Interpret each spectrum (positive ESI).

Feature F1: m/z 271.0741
w (≤ 5 %): m/z 80.9479; 104.9923; 135.0028; 183.0297; 225.0702; 254.0478; 271.0736 [precursor]
m (5–25 %): m/z 84.9597; 166.0324 [C8H8NOS+]
s (25–60 %): m/z 182.0269 [C8H8NO2S+ from *Sc1cc(NC(C)=O)ccc1O]; 208.0426 [C10H10NO2S+ loss of CH5NO2]
vs (> 60 %): m/z 140.0163 [C6H6NOS+]
Interpretation: Likely 3-(Cystein-S-yl)paracetamol, CC(=O)Nc1ccc(O)c(SCC(N)C(=O)O)c1 (C11H14N2O4S, [M+H]+). Likely class: Carboxylic acids and derivatives. Estimated probability 0.76. Eluted at 0.6 min.
Chance of each structure for C11H14N2O4S [M+H]+: 3-(Cystein-S-yl)paracetamol, CC(=O)Nc1ccc(O)c(SCC(N)C(=O)O)c1 0.76 | other 0.24

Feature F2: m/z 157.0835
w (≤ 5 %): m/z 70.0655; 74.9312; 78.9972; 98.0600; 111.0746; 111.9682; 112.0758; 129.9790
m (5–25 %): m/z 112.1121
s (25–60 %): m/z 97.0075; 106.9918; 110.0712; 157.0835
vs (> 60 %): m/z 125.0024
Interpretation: The ion is C6H14NaO3+. Another ion of the same compound would help confirm this. Much of the strong signal is not assigned to this ion. Eluted at 0.6 min.

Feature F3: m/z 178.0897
w (≤ 5 %): m/z 58.0656 [C3H8N+]; 71.0494; 88.0213; 89.0598; 91.0543; 115.0945; 132.0808; 178.0870
m (5–25 %): m/z 90.0372 [C3H8NS+ loss of C4H8O2]; 108.0476 [C3H10NOS+ loss of C4H6O]; 119.0490
vs (> 60 %): m/z 114.0913 [C6H12NO+ loss of CH4OS]
Interpretation: Tentative composition C7H16NO2S+. This spectrum alone may not be enough to confirm it. Estimated probability 0.84. Eluted at 0.6 min.

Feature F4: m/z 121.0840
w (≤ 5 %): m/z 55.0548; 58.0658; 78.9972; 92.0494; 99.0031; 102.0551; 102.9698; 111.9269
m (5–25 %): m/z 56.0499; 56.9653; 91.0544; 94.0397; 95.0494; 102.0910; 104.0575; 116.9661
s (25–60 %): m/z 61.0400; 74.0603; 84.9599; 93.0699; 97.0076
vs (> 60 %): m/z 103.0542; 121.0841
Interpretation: By mass alone: 74.0603 C3H8NO+. Eluted at 0.6 min.

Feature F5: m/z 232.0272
w (≤ 5 %): m/z 153.0742; 226.9649
m (5–25 %): m/z 110.0600 [C6H8NO+]; 232.0276 [precursor]
vs (> 60 %): m/z 152.0706 [C8H10NO2+ loss of SO3]
Interpretation: [M+H]+ of C8H9NO5S; best candidate, uncertain: Paracetamol sulfate, CC(=O)Nc1ccc(OS(=O)(=O)O)cc1. Likely class: Organic sulfuric acids and derivatives. Estimated probability 0.59. Eluted at 0.7 min.
Chance of each structure for C8H9NO5S [M+H]+: Paracetamol sulfate, CC(=O)Nc1ccc(OS(=O)(=O)O)cc1 0.59 | other 0.41

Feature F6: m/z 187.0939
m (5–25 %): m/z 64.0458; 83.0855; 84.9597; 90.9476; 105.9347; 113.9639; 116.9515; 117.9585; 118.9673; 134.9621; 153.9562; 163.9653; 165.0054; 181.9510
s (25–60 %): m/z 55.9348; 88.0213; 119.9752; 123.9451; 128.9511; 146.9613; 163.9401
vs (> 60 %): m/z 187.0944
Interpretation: The ion is C7H16NaO4+. Another ion of the same compound would help confirm this. Much of the strong signal is not assigned to this ion. Eluted at 0.7 min.

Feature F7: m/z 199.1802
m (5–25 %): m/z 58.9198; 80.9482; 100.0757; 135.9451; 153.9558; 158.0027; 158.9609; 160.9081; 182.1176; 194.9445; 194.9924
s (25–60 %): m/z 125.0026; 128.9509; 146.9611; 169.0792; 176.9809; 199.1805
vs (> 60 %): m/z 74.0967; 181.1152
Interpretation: C11H23N2O+; most likely C11H22N2O as [M+H]+. No structure assigned. Much of the strong signal is not assigned to this ion. Eluted at 0.7 min.

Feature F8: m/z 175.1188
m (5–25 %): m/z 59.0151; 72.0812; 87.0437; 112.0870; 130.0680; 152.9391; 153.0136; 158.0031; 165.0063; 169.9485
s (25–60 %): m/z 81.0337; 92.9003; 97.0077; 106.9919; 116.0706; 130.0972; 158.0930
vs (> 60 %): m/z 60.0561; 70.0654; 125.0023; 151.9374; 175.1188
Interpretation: The ion is C6H15N4O2+. Eluted at 0.8 min.

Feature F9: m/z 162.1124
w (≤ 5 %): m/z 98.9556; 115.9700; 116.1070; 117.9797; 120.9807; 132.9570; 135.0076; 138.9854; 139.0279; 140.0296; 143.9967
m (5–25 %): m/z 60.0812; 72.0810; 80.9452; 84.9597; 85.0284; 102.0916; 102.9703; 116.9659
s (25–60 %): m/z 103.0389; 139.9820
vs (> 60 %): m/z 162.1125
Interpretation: The ion is C7H16NO3+. Eluted at 0.8 min.

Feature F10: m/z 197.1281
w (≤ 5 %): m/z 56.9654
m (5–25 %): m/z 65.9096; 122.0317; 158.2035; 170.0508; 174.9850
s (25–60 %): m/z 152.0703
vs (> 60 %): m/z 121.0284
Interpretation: Tentative composition C10H17N2O2+. Much of the strong signal is not assigned to this ion. Eluted at 0.8 min.

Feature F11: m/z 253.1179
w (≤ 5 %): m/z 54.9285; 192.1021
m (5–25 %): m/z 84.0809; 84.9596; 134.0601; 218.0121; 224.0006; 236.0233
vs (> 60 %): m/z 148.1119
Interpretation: Ranked ion formulas (unconfirmed): C12H17N2O4+ (score 0.56, explains 56%). Top candidate: [M+H]+ of C12H16N2O4. Assuming C12H17N2O4+: fragments: 192.1021 C11H14NO2+, 148.1119 C10H14N+, 134.0601 C8H8NO+, 84.0809 C5H10N+. Eluted at 0.8 min.

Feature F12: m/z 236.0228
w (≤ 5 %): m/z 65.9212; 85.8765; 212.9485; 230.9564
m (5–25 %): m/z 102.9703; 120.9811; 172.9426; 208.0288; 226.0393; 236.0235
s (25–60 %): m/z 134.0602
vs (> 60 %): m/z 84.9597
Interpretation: Likely inorganic or metal-containing ion. A better scan would help confirm this. Estimated probability 0.78. Eluted at 0.9 min.

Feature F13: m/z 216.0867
w (≤ 5 %): m/z 82.1064; 124.0751 [C7H10NO+ loss of C2H4O4]; 185.1285
m (5–25 %): m/z 70.0653 [C4H8N+ pyrrolinium (proline/pyrrolidine immonium)]; 80.9479; 101.0231 [C4H5O3+ from *C(=O)CCC(=O)O]; 116.0706 [C5H10NO2+ from *N1CCCC1C(=O)O]; 157.0258; 170.0812 [C8H12NO3+ loss of CH2O2]; 189.0427
vs (> 60 %): m/z 198.0758 [C9H12NO4+ loss of H2O]
Interpretation: Likely Succinyl-L-proline, O=C(O)CCC(=O)N1CCCC1C(=O)O (C9H13NO5, [M+H]+). Likely class: Carboxylic acids and derivatives. Estimated probability 0.75. Eluted at 0.9 min.
Chance of each structure for C9H13NO5 [M+H]+: Succinyl-L-proline, O=C(O)CCC(=O)N1CCCC1C(=O)O 0.75 | other 0.25

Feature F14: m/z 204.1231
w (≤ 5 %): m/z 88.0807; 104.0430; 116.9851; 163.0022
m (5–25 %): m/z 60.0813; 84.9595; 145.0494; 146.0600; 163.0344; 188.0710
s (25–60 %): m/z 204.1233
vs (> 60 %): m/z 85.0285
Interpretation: Precursor loses C3H9N to 145.0494. Ranked ion formulas (unconfirmed): C9H18NO4+ (score 0.57, explains 45%). Assuming C9H18NO4+: peaks explained: 145.0494 C6H9O4+, 85.0285 C4H5O2+, 60.0813 C3H10N+. Eluted at 0.9 min.

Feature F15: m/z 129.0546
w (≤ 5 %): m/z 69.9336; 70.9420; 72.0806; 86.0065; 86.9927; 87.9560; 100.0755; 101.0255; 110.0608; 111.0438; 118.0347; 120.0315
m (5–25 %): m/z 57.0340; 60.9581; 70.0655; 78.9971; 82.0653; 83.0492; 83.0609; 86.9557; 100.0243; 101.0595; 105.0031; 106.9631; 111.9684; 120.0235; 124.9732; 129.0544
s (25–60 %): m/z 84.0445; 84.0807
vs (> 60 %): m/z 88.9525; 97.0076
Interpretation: Precursor loses CO to 101.0595, CH2O2 to 83.0492. By mass alone: 101.0595 C5H9O2+, 84.0445 C4H6NO+, 83.0609 C4H7N2+, 83.0492 C5H7O+, 57.0340 C3H5O+. Eluted at 0.9 min.

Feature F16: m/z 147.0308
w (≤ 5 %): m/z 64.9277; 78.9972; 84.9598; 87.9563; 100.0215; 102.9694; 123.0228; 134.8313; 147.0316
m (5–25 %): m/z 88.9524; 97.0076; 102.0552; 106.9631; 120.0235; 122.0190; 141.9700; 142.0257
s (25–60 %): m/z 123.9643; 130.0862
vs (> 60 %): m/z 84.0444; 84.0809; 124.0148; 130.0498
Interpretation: By mass alone: 84.0444 C4H6NO+. Eluted at 0.9 min.

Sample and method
Species: Homo sapiens
Mass spectrometer: Q Exactive
Sample: method: Kinetex 2.6 um C18; material: serum (NIST SRM 1950); extract: 80% ethanol; dose: dilution factor 1
Study: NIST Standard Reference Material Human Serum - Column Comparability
Keywords: GNPS, NIST, Serum, Chromatography
MassIVE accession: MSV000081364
